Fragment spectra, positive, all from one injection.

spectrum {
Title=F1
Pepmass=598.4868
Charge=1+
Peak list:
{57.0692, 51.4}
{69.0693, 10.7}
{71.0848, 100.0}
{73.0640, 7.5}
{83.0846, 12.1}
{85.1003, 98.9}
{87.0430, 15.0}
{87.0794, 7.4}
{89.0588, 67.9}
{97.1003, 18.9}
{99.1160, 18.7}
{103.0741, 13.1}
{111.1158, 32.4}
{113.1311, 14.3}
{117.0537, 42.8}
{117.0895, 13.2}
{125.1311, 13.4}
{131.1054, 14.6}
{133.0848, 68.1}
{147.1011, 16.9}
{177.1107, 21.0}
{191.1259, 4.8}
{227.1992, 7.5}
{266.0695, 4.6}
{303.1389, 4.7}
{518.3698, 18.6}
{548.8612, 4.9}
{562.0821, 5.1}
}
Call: Assigned ions: 117.0537 C5H9O3+, 111.1158 C8H15+, 97.1003 C7H13+, 85.1003 C6H13+, 71.0848 C5H11+, 57.0692 C4H9+. [M+NH4]+ of C31H64O9; a weak lead is CCCCCCCCCCCCCCCOCCOCCOCCOCCOCCOCCOCCOCCO or something close to it. Class: Organooxygen compounds. Estimated probability 0.60. Retention time: 10.4 min.
Structure candidates for C31H64O9 [M+NH4]+, most likely first: CCCCCCCCCCCCCCCOCCOCCOCCOCCOCCOCCOCCOCCO (0.60); none of these (0.40)

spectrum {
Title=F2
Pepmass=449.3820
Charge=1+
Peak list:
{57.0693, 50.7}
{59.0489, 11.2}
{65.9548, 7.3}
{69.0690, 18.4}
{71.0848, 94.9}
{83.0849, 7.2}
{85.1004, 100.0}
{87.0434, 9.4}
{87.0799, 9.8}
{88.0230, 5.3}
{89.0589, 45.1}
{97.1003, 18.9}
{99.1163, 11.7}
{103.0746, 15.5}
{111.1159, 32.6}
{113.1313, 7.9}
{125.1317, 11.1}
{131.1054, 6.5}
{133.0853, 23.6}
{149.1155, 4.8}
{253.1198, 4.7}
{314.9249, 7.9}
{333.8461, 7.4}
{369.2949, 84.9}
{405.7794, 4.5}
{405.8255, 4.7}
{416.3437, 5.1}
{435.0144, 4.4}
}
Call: Fragments: 111.1159 C8H15+, 85.1004 C6H13+, 71.0848 C5H11+, 57.0693 C4H9+. Tentative composition C25H53O6+. Estimated probability 0.51. Retention time: 10.5 min.
Structure candidates for C25H52O6 [M+H]+, most likely first: CCCCCCCCCCCCCOCC(C)OCC(C)OCCOCCOCCO (0.10); CCCCCCCCCCCCOCC(C)OCC(C)OCC(C)OCCOCCO (0.06); none of these (0.84)

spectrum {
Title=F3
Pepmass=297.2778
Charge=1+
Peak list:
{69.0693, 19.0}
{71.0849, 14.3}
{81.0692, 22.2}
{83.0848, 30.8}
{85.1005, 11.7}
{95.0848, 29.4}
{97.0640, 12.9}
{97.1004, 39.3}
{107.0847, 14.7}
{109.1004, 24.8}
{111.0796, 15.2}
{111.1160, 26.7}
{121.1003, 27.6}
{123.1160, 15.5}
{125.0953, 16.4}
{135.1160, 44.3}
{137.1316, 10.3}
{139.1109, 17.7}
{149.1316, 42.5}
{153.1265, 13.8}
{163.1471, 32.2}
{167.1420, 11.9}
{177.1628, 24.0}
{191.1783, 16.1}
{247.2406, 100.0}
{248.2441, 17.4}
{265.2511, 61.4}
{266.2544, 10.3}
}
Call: Main product ions: 265.2511 C18H33O+, 247.2406 C18H31+, 135.1160 C10H15+. Ion C19H37O2+, likely [M+H]+ of C19H36O2; structure open. Class: Fatty Acyls. Estimated probability 0.96. Retention time: 10.6 min.

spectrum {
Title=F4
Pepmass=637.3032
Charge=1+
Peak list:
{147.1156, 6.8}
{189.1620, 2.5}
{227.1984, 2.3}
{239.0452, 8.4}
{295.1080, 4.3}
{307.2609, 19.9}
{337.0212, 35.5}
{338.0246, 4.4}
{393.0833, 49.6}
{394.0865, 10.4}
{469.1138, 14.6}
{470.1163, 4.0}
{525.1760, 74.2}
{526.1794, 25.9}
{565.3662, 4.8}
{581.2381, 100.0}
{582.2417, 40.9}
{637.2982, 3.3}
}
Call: Peaks explained: 581.2381 C29H43O8P2+, 525.1760 C25H35O8P2+, 393.0833 C15H23O8P2+, 337.0212 C11H15O8P2+. Tentative composition C33H51O8P2+. Estimated probability 0.58. Retention time: 10.5 min.
Structure candidates for C33H50O8P2 [M+H]+, most likely first: CC(C)(C)c1ccc(OP2(=O)OCC3(CO2)COP(=O)(Oc2ccc(C(C)(C)C)cc2C(C)(C)C)OC3)c(C(C)(C)C)c1 (0.47); none of these (0.53)

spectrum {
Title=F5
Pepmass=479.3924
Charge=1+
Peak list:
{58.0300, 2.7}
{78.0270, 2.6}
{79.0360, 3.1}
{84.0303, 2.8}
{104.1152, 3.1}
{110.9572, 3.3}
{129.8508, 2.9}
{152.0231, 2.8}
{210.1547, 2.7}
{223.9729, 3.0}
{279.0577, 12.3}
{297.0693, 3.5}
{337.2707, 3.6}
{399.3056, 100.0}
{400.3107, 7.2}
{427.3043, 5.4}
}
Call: Ion formula C26H55O7+; adduct and structure open. A better scan would help confirm this. Retention time: 10.6 min.

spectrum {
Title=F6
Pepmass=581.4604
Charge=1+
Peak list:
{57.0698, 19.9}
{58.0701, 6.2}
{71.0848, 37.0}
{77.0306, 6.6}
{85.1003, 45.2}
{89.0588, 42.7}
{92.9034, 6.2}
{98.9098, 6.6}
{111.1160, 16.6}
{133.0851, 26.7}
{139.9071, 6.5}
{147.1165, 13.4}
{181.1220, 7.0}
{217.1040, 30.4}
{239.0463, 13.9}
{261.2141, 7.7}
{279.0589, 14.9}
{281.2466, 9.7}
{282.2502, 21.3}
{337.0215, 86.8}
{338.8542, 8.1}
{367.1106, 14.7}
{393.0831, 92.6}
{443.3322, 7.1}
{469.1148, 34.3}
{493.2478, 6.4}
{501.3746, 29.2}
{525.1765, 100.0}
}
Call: Tentative composition C31H65O9+. A better scan would help confirm this. Retention time: 10.5 min.

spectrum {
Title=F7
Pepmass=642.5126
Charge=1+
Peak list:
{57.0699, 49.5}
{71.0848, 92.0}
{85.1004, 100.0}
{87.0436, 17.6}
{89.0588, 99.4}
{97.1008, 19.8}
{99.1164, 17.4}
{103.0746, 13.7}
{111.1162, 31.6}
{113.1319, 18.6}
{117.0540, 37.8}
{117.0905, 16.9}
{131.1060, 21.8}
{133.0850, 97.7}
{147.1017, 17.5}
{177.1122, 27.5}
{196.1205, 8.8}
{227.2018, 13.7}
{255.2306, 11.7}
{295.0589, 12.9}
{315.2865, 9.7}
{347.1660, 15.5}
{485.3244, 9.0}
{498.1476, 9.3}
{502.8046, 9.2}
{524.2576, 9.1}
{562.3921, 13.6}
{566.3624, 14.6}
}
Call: [M+NH4]+ of C33H68O10; a weak lead is CCCCCCCCCCCCCCCOCCOCCOCCOCCOCCOCCOCCOCCOCCO or something close to it. Estimated probability 0.52. Retention time: 10.4 min.
Structure candidates for C33H68O10 [M+NH4]+, most likely first: CCCCCCCCCCCCCCCOCCOCCOCCOCCOCCOCCOCCOCCOCCO (0.23); CCCCCCCCCCCCCOCC(C)OCC(C)OCCOCCOCCOCCOCCOCCOCCO (0.09); CCCCCCCCCCCCOCC(C)OCC(C)OCC(C)OCCOCCOCCOCCOCCOCCO (0.07); CCCCCCCCCCCCCCOCC(C)OCCOCCOCCOCCOCCOCCOCCOCCO (in silico) (0.03); none of these (0.58)

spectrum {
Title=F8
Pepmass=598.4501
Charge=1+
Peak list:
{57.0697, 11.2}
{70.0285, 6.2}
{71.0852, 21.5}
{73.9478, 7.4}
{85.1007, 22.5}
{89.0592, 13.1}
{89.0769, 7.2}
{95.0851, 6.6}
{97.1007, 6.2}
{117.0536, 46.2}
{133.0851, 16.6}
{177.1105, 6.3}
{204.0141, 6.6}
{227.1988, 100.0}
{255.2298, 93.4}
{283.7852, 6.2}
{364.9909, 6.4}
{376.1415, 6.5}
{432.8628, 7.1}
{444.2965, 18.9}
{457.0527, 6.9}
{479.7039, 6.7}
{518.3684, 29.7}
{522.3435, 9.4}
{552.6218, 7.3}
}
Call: Tentative composition C30H64NO10+. Estimated probability 0.59. Retention time: 10.4 min.

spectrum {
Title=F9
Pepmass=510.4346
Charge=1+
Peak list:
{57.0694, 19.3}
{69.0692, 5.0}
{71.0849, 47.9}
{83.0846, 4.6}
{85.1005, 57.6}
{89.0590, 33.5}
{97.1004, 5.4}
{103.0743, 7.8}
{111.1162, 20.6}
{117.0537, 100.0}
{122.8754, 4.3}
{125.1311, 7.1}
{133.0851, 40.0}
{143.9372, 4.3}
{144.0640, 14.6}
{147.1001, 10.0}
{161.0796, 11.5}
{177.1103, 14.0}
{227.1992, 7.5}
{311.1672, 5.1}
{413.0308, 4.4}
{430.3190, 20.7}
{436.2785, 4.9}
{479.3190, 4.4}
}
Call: [M+NH4]+ of C27H56O7; a weak lead is CCCCCCCCCCCCCCCOCCOCCOCCOCCOCCOCCO or something close to it. Estimated probability 0.51. Retention time: 10.6 min.
Structure candidates for C27H56O7 [M+NH4]+, most likely first: CCCCCCCCCCCCCCCOCCOCCOCCOCCOCCOCCO (0.10); CCCCCCCCCCCCCCOCCOCCOCCOCCOCCOCCOC (in silico) (0.03); CCCCCCCCCCCCCOCC(C)OCC(C)OCCOCCOCCOCCO (0.03); none of these (0.84)

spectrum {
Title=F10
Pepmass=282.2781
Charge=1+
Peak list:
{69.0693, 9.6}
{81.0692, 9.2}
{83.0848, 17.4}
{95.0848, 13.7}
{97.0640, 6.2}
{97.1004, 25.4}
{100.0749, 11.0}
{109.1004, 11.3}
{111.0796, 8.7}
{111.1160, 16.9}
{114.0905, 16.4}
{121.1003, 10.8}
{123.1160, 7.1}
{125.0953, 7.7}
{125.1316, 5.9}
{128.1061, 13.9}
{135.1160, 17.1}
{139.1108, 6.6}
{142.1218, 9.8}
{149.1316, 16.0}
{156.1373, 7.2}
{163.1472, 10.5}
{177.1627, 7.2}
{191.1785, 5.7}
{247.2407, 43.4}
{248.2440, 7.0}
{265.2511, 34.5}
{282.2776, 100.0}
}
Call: Fragments: 265.2511 C18H33O+, 247.2407 C18H31+, 97.1004 C7H13+. Tentatively the lipid FA 18:1 amide (C18H35NO, [M+H]+). Estimated probability 0.51. Retention time: 10.6 min.

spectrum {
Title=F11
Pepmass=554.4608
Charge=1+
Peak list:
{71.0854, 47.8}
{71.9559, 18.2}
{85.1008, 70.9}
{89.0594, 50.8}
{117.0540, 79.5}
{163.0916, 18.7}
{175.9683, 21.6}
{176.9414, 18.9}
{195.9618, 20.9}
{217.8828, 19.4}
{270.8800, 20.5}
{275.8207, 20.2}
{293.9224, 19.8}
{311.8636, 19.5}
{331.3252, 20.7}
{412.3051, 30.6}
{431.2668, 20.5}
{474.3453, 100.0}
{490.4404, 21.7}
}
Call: Ion formula C29H64NO8+; adduct and structure open. A better scan would help confirm this. Retention time: 10.5 min.

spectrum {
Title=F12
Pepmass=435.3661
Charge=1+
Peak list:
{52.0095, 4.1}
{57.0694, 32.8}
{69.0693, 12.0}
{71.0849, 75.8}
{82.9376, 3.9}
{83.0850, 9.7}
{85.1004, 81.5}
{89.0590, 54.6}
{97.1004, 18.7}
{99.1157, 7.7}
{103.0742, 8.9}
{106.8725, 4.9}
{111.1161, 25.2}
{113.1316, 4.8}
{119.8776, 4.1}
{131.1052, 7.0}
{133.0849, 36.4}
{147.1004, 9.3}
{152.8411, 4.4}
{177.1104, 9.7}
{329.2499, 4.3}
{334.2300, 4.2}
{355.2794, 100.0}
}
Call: Tentative composition C24H51O6+. Estimated probability 0.65. Retention time: 10.4 min.
Structure candidates for C24H50O6 [M+H]+, most likely first: CCCCCCCCCCCCCCOCCOCCOCCOCCOCCO (0.23); CCCCCCCCCCCCOCC(C)OCC(C)OCCOCCOCCO (0.06); CCCCCCCCCCCCCOCC(C)OCCOCCOCCOCCO (in silico) (0.04); none of these (0.67)

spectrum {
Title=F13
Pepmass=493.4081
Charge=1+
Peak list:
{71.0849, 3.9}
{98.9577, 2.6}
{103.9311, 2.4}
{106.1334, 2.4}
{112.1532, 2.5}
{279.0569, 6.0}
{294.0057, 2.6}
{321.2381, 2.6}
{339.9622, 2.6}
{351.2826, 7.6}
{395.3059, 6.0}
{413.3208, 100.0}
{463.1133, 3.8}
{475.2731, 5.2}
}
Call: Tentative composition C27H57O7+. Another ion of the same compound would help confirm this. Retention time: 10.5 min.

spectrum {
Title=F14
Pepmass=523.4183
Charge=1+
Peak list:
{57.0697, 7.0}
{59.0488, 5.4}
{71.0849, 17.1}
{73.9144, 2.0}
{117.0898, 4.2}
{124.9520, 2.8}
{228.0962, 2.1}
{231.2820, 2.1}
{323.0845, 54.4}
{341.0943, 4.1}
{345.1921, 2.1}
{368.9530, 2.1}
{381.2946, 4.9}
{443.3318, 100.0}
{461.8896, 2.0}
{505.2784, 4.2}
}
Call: Tentative composition C28H59O8+. A better scan would help confirm this. Retention time: 10.5 min.

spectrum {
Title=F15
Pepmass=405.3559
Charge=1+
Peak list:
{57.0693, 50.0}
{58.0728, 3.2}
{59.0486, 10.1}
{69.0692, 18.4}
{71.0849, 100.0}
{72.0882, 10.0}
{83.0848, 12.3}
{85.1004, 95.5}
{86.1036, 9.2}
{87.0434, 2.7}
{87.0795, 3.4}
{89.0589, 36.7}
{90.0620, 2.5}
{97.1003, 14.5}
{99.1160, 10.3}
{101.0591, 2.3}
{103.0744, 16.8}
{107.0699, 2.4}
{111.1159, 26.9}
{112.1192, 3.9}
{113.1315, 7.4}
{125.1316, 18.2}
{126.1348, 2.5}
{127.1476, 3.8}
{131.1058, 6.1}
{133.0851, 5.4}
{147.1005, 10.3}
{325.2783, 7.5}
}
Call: Assigned ions: 125.1316 C9H17+, 111.1159 C8H15+, 85.1004 C6H13+, 71.0849 C5H11+, 69.0692 C5H9+, 57.0693 C4H9+. Ion C23H49O5+, likely [M+H]+ of C23H48O5; structure open. Estimated probability 0.79. Retention time: 10.5 min.

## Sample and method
Source given for the study: environmental samples
Acquired on: LTQ Orbitrap Elite
Material: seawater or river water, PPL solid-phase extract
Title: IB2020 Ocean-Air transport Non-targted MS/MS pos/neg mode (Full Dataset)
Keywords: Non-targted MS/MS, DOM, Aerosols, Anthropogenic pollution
